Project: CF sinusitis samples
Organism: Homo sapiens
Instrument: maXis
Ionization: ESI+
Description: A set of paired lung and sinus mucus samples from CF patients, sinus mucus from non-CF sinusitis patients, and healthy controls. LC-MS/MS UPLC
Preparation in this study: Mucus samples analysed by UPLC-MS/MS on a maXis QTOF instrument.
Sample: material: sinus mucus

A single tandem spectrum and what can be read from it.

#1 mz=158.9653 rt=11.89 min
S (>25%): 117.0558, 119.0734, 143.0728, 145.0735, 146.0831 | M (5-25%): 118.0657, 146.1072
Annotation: Unassigned.
